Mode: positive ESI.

{"Id": "S1", "ParentMz": 661.5536, "mz": [161.130,262.255,277.219,293.211,367.337,369.351,381.314,643.531,643.621,661.554], "RelativeIntensity": [3,4,5,7,17,62,4,3,19,100], "ion": ["","","C18H29O2+","C18H29O3+","C27H43+","C27H45+","C27H41O+","","","C45H73O3+ (precursor)"]}
Tentatively the lipid CE 18:4;O (C45H72O3, [M+H]+). Estimated probability 0.70. It comes off at 502 s.

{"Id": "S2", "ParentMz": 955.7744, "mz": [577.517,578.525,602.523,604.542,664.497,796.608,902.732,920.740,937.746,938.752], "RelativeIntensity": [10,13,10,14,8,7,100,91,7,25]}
Mass differences fit NH3 to 938.752, H2O + NH3 to 920.740. It comes off at 503 s.

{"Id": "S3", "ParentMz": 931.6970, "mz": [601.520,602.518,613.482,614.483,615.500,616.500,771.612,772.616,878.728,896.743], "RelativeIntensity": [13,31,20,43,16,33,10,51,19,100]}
Best ion formula, uncertain: C57H96NaO8+. Another ion of the same compound would help confirm this. Estimated probability 0.87. It comes off at 513 s.

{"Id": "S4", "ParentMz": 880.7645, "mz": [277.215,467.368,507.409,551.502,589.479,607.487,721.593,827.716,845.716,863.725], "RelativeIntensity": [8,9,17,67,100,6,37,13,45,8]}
Ion formula C53H102NO8+; adduct and structure open. It comes off at 529 s.

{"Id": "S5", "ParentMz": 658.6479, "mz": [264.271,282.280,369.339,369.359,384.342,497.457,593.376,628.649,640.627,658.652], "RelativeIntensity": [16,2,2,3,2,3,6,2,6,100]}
Best ion formula, uncertain: C44H84NO2+. It comes off at 538 s.

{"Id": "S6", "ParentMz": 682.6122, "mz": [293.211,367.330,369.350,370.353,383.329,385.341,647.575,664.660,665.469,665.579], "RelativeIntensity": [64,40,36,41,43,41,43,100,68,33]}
Best ion formula, uncertain: C45H80NO3+. A better scan would help confirm this. It comes off at 538 s.

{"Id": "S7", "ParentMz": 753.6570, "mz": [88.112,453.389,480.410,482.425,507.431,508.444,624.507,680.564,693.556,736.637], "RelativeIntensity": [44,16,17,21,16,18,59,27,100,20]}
Mass differences fit NH3 to 736.637. Low-mass fragments fit 88.112 C5H14N+. It comes off at 582 s.

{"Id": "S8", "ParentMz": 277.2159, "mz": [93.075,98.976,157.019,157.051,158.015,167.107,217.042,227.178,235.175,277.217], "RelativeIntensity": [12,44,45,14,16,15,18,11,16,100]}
Best ion formula, uncertain: C18H29O2+. Much of the strong signal is not assigned to this ion. It comes off at 589 s.

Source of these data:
Source: Rattus norvegicus
This injection: method: reversed phase LC-QTOF; time: 52 weeks of diet; material: plasma; treatment: ad libitum feeding; feeding state: Fed; genotype: low capacity runner
Study: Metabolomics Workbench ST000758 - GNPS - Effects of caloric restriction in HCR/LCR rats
